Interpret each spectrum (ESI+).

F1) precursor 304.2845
69.0700 <240> C5H9+
111.1169 <999> C8H15+ (C9H23NO3 lost)
199.1694 <279>
219.2109 <79> C16H27+ (CH11NO3 lost)
237.2215 <72> C16H29O+ (CH9NO2 lost)
269.2477 <86> C17H33O2+ (H2O + NH3 lost)
C17H38NO3+; most likely C17H34O3 as [M+NH4]+. No structure assigned. Confidence 0.86. Eluted at 23.3 min.

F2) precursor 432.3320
81.0700 <43> C6H9+
83.0855 <101> C6H11+
85.1012 <84> C6H13+
95.0856 <48> C7H11+
97.1013 <86> C7H13+
111.1169 <58> C8H15+
113.0961 <140> C7H13O+
117.0547 <340> C5H9O3+
245.2266 <57>
253.2527 <53> C17H33O+ (C6H13NO5 lost)
263.2375 <62>
299.2579 <267> C18H35O3+ (C5H11NO3 lost)
355.2844 <297> C21H39O4+ (C2H7NO2 lost)
397.2948 <999> C23H41O5+ (H2O + NH3 lost)
Tentative composition C23H46NO6+. Eluted at 23.3 min.

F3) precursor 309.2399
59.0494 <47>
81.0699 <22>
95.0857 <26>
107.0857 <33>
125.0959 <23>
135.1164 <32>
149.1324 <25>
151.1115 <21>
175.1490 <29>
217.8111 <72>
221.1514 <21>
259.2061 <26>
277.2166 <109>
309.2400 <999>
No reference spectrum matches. Formula: undetermined. By mass alone: 107.0857 C8H11+, 95.0857 C7H11+, 81.0699 C6H9+, 59.0494 C3H7O+. Eluted at 23.4 min.

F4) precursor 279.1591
57.0701 <82> C4H9+
67.0544 <86> C5H7+
81.0700 <151> C6H9+ (C10H14O4 lost)
93.0699 <74> C7H9+ (C9H14O4 lost)
95.0856 <169> C7H11+ (C9H12O4 lost)
107.0856 <86> C8H11+ (C8H12O4 lost)
109.1012 <98> C8H13+ (C8H10O4 lost)
121.1012 <81>
123.1168 <72> C9H15+ (C7H8O4 lost)
149.0234 <999> C8H5O3+ (C8H18O lost)
149.0962 <74> C10H13O+ (C6H10O3 lost)
218.2731 <71>
261.2214 <70>
279.1566 <75> C16H23O4+ precursor
C16H23O4+; most likely C16H22O4 as [M+H]+. No structure assigned. Class: Benzene and substituted derivatives. Confidence 0.97. Eluted at 23.4 min.
Ranked candidates for C16H22O4 [M+H]+: Dibutyl phthalate, CCCCOC(=O)c1ccccc1C(=O)OCCCC 30% | Diisobutyl phthalate, CC(C)COC(=O)c1ccccc1C(=O)OCC(C)C 6% | other 64%

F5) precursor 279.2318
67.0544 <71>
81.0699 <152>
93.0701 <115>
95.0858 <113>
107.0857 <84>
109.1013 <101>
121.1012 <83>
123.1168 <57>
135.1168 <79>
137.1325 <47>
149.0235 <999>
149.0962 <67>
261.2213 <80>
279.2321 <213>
The ion is C18H31O2+. Some main peaks are unassigned, so the spectrum may be mixed. Eluted at 23.4 min.

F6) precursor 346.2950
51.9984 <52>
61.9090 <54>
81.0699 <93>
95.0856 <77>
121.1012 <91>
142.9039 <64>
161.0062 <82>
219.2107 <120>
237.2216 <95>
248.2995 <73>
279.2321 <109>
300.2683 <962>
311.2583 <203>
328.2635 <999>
Tentative composition C19H40NO4+. Eluted at 23.5 min.

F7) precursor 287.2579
69.0700 <291> C5H9+
95.0855 <219> C7H11+ (C10H24O3 lost)
97.1011 <202> C7H13+ (C10H22O3 lost)
111.1169 <628> C8H15+ (C9H20O3 lost)
121.1014 <203>
125.0961 <177> C8H13O+ (C9H22O2 lost)
135.1169 <209> C10H15+ (C7H20O3 lost)
149.1325 <185> C11H17+ (C6H18O3 lost)
177.1638 <518>
187.1483 <178>
195.1745 <287>
219.2106 <321> C16H27+ (CH8O3 lost)
237.2212 <319> C16H29O+ (CH6O2 lost)
273.2061 <999>
C17H35O3+; most likely C17H34O3 as [M+H]+. No structure assigned. Confidence 0.89. Eluted at 23.5 min.

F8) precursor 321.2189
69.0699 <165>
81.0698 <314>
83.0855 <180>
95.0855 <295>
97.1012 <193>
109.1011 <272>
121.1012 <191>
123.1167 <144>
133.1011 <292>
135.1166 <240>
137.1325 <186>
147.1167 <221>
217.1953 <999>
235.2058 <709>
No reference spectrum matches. Candidate ion formulas, none certain: C16H34O4P+ (96% of fragment height). By mass alone: 147.1167 C11H15+, 137.1325 C10H17+, 135.1166 C10H15+, 133.1011 C10H13+, 123.1167 C9H15+, 109.1011 C8H13+, 97.1012 C7H13+, 95.0855 C7H11+, 83.0855 C6H11+, 81.0698 C6H9+, 69.0699 C5H9+. Eluted at 23.5 min.

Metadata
Source given for the study: environmental samples
Preparation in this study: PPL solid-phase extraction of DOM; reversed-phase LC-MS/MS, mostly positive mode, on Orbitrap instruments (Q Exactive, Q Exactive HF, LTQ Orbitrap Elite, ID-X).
Run details: method: laboratory 24; material: algae extract; extract: PPL solid-phase extraction
Title: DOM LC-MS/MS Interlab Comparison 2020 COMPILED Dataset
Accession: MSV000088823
